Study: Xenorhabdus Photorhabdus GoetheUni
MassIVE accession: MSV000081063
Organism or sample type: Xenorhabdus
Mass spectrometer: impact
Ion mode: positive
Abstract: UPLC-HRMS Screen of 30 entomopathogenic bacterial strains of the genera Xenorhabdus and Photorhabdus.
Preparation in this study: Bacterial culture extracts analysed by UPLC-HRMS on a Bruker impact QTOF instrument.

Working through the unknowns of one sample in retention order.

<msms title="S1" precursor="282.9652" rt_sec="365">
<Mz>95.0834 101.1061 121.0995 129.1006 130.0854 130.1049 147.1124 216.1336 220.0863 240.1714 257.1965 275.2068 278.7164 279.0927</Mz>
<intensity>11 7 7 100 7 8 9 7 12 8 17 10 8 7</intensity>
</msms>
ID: No formula scored well. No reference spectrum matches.

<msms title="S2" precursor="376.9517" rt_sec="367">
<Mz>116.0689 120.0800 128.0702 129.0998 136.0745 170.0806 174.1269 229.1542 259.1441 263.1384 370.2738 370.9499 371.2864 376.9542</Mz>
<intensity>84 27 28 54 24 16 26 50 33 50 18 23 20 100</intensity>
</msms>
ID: By mass alone: 116.0689 C5H10NO2+. No formula scored well. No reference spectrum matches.

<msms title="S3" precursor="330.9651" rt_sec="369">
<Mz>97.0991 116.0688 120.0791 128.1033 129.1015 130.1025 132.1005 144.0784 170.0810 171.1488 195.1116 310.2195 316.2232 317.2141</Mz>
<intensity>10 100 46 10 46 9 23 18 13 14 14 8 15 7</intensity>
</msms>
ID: By mass alone: 116.0688 C5H10NO2+, 97.0991 C7H13+. No formula scored well. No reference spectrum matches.

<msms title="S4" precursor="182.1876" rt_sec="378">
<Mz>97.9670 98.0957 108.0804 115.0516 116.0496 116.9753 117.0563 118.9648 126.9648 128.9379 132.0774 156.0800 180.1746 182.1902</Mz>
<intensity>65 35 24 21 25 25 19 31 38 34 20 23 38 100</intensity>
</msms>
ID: By mass alone: 98.0957 C6H12N+. No formula scored well. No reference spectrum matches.

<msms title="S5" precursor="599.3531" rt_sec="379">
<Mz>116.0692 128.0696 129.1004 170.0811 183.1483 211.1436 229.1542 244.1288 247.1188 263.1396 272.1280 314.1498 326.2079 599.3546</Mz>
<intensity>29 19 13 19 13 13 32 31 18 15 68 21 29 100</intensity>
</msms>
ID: By mass alone: 116.0692 C5H10NO2+. No formula scored well. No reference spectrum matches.

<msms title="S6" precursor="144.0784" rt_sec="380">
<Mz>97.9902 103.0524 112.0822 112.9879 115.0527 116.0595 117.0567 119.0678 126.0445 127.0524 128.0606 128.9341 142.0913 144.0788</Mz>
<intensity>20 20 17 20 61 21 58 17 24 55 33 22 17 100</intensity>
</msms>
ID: The ion is C10H10N+. Class: Indoles and derivatives. A better scan would help confirm this. Confidence 0.93.
Peak assignments: 144.0788 C10H10N+ precursor; 127.0524 C10H7+; 115.0527 C9H7+; 103.0524 C8H7+

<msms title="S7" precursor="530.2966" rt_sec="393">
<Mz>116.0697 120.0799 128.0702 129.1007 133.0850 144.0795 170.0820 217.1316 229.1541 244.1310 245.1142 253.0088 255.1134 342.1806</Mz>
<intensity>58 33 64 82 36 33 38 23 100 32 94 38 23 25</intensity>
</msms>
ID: By mass alone: 116.0697 C5H10NO2+. No formula scored well. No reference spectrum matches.

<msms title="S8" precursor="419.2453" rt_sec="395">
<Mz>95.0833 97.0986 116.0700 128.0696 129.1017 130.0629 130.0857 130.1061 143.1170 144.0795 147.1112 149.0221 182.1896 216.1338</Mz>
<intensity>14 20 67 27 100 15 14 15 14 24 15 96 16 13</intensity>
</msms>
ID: By mass alone: 116.0700 C5H10NO2+, 97.0986 C7H13+. No formula scored well. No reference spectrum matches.

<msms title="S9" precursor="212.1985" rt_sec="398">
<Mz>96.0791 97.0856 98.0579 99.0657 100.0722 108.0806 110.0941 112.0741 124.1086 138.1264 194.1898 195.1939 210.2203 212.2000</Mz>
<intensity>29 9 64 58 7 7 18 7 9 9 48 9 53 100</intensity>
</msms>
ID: No formula scored well. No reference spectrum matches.

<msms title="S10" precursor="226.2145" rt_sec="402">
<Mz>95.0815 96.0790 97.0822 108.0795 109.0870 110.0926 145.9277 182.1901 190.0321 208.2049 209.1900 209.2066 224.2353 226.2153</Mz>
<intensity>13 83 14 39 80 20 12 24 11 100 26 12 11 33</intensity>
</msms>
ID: Likely formula C14H27NO ([M+H]+, ion C14H28NO+). Confidence 0.75.
Peak assignments: 226.2153 C14H28NO+ precursor; 209.1900 C14H25O+; 208.2049 C14H26N+; 182.1901 C12H24N+; 108.0795 C7H10N+; 96.0790 C6H10N+

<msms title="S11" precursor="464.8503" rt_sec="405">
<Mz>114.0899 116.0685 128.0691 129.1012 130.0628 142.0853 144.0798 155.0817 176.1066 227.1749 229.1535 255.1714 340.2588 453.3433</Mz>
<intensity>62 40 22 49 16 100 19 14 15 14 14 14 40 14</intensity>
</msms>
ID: By mass alone: 144.0798 C10H10N+, 116.0685 C5H10NO2+. No formula scored well. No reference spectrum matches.

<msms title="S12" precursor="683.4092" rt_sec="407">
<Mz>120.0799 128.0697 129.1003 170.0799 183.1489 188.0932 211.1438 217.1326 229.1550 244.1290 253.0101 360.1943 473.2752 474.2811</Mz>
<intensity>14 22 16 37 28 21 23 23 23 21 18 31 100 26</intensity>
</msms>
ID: No formula scored well. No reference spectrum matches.

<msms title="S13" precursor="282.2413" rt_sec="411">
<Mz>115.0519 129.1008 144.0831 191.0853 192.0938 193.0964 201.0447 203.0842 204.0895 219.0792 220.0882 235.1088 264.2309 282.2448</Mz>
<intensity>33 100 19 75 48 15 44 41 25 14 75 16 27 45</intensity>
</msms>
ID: Tentative composition C17H32NO2+. Much of the strong signal is not assigned to this ion.

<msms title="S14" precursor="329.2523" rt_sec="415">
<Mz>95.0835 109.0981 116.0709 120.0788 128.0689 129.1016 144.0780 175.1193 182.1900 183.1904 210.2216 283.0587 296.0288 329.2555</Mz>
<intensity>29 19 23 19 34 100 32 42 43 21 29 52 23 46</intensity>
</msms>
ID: Likely formula C16H32N4O3 ([M+H]+, ion C16H33N4O3+). Class: Carboxylic acids and derivatives. A better scan would help confirm this. Confidence 0.90.
Possible structures for C16H32N4O3 [M+H]+ (probability): C10:0 N-Acyl Arginine, CCCCCCCCCC(=O)NC(CCCNC(=N)N)C(=O)O (in silico), p=18%; other, p=82%
Peak assignments: 329.2555 C16H33N4O3+ precursor; 210.2216 C14H28N+; 182.1900 C12H24N+; 144.0780 C10H10N+; 129.1016 C6H13N2O+; 128.0689 C6H10NO2+; 120.0788 C8H10N+; 116.0709 C5H10NO2+; 95.0835 C7H11+

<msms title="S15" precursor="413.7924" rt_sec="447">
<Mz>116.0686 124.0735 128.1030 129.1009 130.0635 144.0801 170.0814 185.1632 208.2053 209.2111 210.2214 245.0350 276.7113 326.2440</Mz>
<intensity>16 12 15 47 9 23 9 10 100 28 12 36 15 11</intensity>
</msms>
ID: By mass alone: 116.0686 C5H10NO2+. No formula scored well. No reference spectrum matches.

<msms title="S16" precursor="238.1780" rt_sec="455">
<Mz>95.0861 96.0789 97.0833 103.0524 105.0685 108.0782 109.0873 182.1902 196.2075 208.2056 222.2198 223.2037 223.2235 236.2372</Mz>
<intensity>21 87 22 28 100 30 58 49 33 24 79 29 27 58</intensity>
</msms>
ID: By mass alone: 95.0861 C7H11+. No formula scored well. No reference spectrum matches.

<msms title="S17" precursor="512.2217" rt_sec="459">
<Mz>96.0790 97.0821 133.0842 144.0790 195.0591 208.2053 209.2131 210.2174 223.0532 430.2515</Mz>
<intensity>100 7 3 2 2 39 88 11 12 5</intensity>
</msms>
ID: Candidate ion formulas, none certain: C24H38N3O5S2+ (93% of fragment height). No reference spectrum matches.

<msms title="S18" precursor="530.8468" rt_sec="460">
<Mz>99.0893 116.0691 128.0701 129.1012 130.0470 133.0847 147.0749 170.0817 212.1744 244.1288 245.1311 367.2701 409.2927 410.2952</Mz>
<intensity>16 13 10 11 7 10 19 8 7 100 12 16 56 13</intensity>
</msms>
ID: By mass alone: 116.0691 C5H10NO2+, 99.0893 C5H11N2+. No formula scored well. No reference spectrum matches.

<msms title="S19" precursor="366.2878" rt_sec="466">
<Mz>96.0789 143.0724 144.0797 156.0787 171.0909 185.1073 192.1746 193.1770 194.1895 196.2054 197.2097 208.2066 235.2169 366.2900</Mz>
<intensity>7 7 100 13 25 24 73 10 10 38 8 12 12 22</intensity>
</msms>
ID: Candidate ion formulas, none certain: C24H36N3+ (83% of fragment height). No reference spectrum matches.

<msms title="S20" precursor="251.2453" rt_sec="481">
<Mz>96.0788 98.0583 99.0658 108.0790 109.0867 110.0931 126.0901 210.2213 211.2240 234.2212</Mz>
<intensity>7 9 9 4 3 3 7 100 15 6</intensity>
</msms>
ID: Candidate ion formulas, none certain: C16H31N2+ (60% of fragment height). The first would be C16H30N2 as [M+H]+. Under C16H31N2+: fragments: 234.2212 C16H28N+, 210.2213 C14H28N+, 108.0790 C7H10N+, 96.0788 C6H10N+. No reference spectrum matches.

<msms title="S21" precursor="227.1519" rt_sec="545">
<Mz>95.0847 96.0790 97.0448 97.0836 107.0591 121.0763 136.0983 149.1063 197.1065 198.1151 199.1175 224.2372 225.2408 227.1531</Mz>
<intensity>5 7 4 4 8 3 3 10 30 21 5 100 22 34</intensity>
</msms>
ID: The ion is C15H19N2+. A better scan would help confirm this. Much of the strong signal is not assigned to this ion.

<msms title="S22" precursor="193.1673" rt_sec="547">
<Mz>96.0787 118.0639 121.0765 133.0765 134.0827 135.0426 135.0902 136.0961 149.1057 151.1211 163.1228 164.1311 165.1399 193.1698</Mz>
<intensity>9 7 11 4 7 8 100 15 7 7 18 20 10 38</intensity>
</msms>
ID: Likely formula C12H20N2 ([M+H]+, ion C12H21N2+). Confidence 0.79.
Possible structures for C12H20N2 [M+H]+ (probability): 2,3,5-Trimethyl-6-(2-methylbutyl)pyrazine, CCC(C)Cc1nc(C)c(C)nc1C, p=4%; Pyrazine, trimethyl(3-methylbutyl)-, Cc1nc(C)c(CCC(C)C)nc1C, p=4%; 2,3,5,6-tetraethylpyrazine, CCc1nc(CC)c(CC)nc1CC, p=3%; other, p=89%
Peak assignments: 193.1698 C12H21N2+ precursor; 163.1228 C10H15N2+; 151.1211 C9H15N2+; 149.1057 C9H13N2+; 135.0902 C8H11N2+; 121.0765 C7H9N2+; 96.0787 C6H10N+

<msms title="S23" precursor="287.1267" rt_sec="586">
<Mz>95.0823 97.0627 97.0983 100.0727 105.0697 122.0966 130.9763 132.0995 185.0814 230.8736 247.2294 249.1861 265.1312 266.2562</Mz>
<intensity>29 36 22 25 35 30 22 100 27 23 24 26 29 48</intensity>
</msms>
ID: By mass alone: 122.0966 C8H12N+. No formula scored well. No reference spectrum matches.

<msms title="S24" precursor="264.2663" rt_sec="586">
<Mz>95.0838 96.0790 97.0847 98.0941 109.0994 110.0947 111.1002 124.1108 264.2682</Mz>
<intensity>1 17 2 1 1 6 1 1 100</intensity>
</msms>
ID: Tentative composition C18H34N+. Confidence 0.78.
Possible structures for C18H33N [M+H]+ (probability): 5-methyl-4-[(Z)-tridec-5-enyl]-3,4-dihydro-2H-pyrrole, CCCCCCCC=CCCCCC1CCN=C1C, p=30%; other, p=70%
Peak assignments: 264.2682 C18H34N+ precursor; 124.1108 C8H14N+; 110.0947 C7H12N+; 98.0941 C6H12N+; 96.0790 C6H10N+; 95.0838 C7H11+

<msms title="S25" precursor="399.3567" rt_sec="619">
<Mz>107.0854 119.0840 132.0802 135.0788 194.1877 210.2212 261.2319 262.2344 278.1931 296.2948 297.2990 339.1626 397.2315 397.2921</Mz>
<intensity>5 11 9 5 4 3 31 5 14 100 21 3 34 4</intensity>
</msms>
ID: Tentative composition C23H47N2O3+. Confidence 0.56.
Possible structures for C23H46N2O3 [M+H]+ (probability): pendecamaine, CCCCCCCCCCCCCCCC(=O)NCCC[N+](C)(C)CC(=O)[O-], p=47%; other, p=53%
Peak assignments: 296.2948 C19H38NO+; 135.0788 C9H11O+; 132.0802 C9H10N+; 119.0840 C9H11+; 107.0854 C8H11+

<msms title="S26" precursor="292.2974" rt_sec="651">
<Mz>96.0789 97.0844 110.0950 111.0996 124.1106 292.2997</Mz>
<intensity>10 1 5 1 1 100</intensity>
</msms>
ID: Likely formula C20H37N ([M+H]+, ion C20H38N+). Confidence 0.71.
Possible structures for C20H37N [M+H]+ (probability): CCCCCCC=CCCCCCCCC1CCN=C1C (in silico), p=13%; other, p=87%
Peak assignments: 292.2997 C20H38N+ precursor; 124.1106 C8H14N+; 110.0950 C7H12N+; 96.0789 C6H10N+

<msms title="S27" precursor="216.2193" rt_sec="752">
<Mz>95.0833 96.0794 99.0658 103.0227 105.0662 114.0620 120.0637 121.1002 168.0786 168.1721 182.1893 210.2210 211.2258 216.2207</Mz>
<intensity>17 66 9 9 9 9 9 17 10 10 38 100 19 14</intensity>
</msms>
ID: No formula scored well. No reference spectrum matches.

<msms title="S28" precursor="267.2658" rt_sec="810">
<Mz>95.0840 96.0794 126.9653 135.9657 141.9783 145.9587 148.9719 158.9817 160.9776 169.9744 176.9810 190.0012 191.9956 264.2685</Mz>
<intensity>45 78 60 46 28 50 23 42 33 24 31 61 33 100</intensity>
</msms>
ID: Tentative composition C18H35O+. A better scan would help confirm this. Much of the strong signal is not assigned to this ion.

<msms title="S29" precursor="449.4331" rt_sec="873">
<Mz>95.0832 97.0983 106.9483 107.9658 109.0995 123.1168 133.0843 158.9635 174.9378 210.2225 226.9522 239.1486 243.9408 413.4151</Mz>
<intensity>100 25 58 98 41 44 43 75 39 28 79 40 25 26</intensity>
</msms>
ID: Tentative composition C30H57O2+. Much of the strong signal is not assigned to this ion.

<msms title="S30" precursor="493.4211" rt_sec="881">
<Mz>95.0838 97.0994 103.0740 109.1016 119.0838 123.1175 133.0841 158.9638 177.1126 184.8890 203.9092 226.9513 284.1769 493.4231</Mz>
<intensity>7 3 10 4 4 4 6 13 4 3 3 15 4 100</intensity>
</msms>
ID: By mass alone: 123.1175 C9H15+, 109.1016 C8H13+, 97.0994 C7H13+. No formula scored well. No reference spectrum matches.
